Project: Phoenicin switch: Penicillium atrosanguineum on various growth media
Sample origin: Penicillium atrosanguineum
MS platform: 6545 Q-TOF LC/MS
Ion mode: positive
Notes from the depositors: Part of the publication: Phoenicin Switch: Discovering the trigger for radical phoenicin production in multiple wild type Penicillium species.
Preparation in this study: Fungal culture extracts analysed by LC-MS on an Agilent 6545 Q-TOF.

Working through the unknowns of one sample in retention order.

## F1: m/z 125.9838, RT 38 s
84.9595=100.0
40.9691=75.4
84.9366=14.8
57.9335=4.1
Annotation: Reads as inorganic or metal-containing ion. Confidence 0.80.

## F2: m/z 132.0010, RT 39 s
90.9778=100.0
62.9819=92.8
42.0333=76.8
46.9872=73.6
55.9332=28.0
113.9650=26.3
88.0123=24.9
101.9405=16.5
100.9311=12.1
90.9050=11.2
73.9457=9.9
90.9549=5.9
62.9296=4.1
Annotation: Reads as inorganic or metal-containing ion. Confidence 0.80.

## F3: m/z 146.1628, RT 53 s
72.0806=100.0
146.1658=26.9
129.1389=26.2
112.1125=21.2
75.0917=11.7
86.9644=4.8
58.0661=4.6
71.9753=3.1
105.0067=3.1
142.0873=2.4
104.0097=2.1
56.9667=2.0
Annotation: No annotation.

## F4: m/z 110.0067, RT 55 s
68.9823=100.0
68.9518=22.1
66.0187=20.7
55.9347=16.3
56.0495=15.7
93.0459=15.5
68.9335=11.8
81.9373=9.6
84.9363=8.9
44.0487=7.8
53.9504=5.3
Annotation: Reads as inorganic or metal-containing ion. Confidence 0.80.

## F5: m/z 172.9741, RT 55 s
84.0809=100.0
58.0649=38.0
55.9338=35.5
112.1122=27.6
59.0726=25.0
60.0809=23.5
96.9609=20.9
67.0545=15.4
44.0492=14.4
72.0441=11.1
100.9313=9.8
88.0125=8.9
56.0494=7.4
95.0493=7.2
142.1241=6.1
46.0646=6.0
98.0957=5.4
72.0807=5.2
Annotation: Reads as inorganic or metal-containing ion. This scan alone may not settle the call. Confidence 0.78.

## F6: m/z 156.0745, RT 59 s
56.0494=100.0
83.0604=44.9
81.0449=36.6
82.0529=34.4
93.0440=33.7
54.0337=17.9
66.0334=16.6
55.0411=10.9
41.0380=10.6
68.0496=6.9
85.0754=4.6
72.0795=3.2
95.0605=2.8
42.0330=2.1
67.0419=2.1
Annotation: Fragments with one fitting formula: 93.0440 C5H5N2+, 66.0334 C4H4N+, 56.0494 C3H6N+, 41.0380 C3H5+.

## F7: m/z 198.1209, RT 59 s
154.1339=100.0 C8H16N3+ (loss of CO2)
95.0605=76.1 C5H7N2+ (loss of C4H9NO2)
198.1236=40.6 C9H16N3O2+ (precursor)
60.0808=33.0 C3H10N+ (loss of C6H6N2O2)
Annotation: Likely formula C9H15N3O2 ([M+H]+, ion C9H16N3O2+). Confidence 0.71.
Ranked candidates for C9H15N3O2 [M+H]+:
Hercynine, C[N+](C)(C)C(Cc1cnc[nH]1)C(=O)[O-] (0.16)
something else (0.84)

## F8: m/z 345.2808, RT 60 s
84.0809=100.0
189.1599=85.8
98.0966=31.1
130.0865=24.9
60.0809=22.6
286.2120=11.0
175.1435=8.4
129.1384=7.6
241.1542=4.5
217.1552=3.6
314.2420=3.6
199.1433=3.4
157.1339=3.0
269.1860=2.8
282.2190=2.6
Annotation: Fragments with one fitting formula: 130.0865 C6H12NO2+, 129.1384 C7H17N2+, 98.0966 C6H12N+, 84.0809 C5H10N+, 60.0809 C3H10N+.

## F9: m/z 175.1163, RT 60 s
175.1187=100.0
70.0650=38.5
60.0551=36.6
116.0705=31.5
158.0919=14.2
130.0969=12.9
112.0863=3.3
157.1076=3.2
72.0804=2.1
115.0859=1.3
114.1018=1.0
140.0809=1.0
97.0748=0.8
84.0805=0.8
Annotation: Fragments with one fitting formula: 157.1076 C6H13N4O+, 112.0863 C5H10N3+.

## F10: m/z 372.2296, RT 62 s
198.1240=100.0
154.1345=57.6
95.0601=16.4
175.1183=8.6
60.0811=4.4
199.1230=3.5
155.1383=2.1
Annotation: Fragments with one fitting formula: 95.0601 C5H7N2+. Candidate ion formulas, none certain: C18H34N3O3S+ (score 0.14, explains 76%).

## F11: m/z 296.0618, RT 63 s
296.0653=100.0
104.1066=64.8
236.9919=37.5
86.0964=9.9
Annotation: Fragments with one fitting formula: 104.1066 C5H14NO+, 86.0964 C5H12N+. Candidate ion formulas, none certain: C14H19BrNO+ (score 0.12, explains 86%).

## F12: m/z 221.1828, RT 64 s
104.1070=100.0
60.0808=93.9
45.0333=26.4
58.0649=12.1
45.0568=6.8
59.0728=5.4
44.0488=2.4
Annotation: Unassigned.

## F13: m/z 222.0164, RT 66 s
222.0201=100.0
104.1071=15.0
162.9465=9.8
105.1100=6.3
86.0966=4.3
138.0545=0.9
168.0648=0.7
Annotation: No confident match or formula.

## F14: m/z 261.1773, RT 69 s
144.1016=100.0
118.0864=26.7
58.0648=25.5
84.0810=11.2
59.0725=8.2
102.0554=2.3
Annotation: Fragments with one fitting formula: 58.0648 C3H8N+.

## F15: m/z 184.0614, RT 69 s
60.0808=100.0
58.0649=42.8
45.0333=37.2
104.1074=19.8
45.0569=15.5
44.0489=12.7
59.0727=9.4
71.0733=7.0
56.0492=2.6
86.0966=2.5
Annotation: Fragments with one fitting formula: 58.0649 C3H8N+, 45.0333 C2H5O+, 44.0489 C2H6N+.

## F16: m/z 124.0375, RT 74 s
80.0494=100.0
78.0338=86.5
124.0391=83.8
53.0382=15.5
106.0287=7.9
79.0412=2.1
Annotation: Fragments with one fitting formula: 80.0494 C5H6N+, 78.0338 C5H4N+, 53.0382 C4H5+.

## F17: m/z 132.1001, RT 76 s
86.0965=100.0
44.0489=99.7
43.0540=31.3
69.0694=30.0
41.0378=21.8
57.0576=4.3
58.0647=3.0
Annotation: Neutral losses: C3H9NO2 to 41.0378. Fragments with one fitting formula: 86.0965 C5H12N+, 69.0694 C5H9+, 44.0489 C2H6N+, 43.0540 C3H7+, 41.0378 C3H5+.

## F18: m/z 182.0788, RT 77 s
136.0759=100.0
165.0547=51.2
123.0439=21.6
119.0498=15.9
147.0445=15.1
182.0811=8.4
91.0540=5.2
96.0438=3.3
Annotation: Unknown.

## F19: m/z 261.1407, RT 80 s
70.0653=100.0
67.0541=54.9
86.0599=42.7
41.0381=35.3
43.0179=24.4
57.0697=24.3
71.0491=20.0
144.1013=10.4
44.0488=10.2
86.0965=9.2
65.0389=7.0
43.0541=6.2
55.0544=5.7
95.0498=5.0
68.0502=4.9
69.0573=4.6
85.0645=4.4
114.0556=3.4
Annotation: Fragments with one fitting formula: 86.0965 C5H12N+, 70.0653 C4H8N+, 67.0541 C5H7+, 65.0389 C5H5+, 57.0697 C4H9+, 55.0544 C4H7+, 44.0488 C2H6N+, 43.0541 C3H7+, 43.0179 C2H3O+, 41.0381 C3H5+.

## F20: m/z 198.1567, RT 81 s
85.0762=100.0 C4H9N2+ (loss of C6H11NO)
198.1592=78.5 C10H20N3O+ (precursor)
114.0913=49.0 C6H12NO+ (loss of C4H8N2)
95.0607=29.7 C5H7N2+ (loss of C5H13NO)
72.0804=29.6 C4H10N+ (loss of C6H10N2O)
72.0441=21.2 C3H6NO+ (loss of C7H14N2)
60.0445=7.1 C2H6NO+ (loss of C8H14N2)
60.0808=5.9 C3H10N+ (loss of C7H10N2O)
139.0753=3.3
120.0792=2.9
145.0748=2.6
83.0864=2.5
43.0159=2.4
67.0527=2.2
139.1253=2.0
Annotation: Likely formula C10H19N3O ([M+H]+, ion C10H20N3O+). Confidence 0.72.

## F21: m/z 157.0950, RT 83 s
115.0866=100.0 C5H11N2O+ (loss of C2H2O)
70.0653=13.3 C4H8N+ (loss of C3H5NO2)
157.0971=10.1 C7H13N2O2+ (precursor)
139.0863=3.5
Annotation: Likely formula C7H12N2O2 ([M+H]+, ion C7H13N2O2+). Confidence 0.84.

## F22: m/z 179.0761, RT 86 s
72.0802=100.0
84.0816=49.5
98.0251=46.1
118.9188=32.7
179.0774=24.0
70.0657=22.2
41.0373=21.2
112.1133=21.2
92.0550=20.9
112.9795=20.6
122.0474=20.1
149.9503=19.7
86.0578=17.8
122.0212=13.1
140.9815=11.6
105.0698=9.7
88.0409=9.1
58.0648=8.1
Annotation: Fragments with one fitting formula: 105.0698 C8H9+.

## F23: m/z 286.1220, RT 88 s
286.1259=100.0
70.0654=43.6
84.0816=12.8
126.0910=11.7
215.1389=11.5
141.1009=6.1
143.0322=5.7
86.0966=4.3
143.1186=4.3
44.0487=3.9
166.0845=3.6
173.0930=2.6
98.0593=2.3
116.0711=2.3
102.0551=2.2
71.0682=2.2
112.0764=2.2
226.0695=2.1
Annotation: Fragments with one fitting formula: 143.1186 C7H15N2O+, 116.0711 C5H10NO2+, 102.0551 C4H8NO2+, 86.0966 C5H12N+, 84.0816 C5H10N+, 70.0654 C4H8N+, 44.0487 C2H6N+. Candidate ion formulas, none certain: C12H20N3O3S+ (score 0.16, explains 80%).

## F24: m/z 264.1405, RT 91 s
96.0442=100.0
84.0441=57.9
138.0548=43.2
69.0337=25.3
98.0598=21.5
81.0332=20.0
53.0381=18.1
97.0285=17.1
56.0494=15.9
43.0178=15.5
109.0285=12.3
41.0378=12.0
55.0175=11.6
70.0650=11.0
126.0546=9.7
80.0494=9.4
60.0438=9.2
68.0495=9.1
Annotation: Fragments with one fitting formula: 84.0441 C4H6NO+, 80.0494 C5H6N+, 70.0650 C4H8N+, 69.0337 C4H5O+, 68.0495 C4H6N+, 60.0438 C2H6NO+, 56.0494 C3H6N+, 55.0175 C3H3O+, 53.0381 C4H5+, 43.0178 C2H3O+, 41.0378 C3H5+. Candidate ion formulas, none certain: C15H19FNO2+ (score 0.13, explains 97%).

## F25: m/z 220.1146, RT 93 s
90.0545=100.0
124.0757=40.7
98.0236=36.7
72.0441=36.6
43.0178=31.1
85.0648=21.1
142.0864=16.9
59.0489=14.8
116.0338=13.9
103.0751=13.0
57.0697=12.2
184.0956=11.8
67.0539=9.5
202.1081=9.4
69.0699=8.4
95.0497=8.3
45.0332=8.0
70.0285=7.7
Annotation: Fragments with one fitting formula: 69.0699 C5H9+, 67.0539 C5H7+, 57.0697 C4H9+.
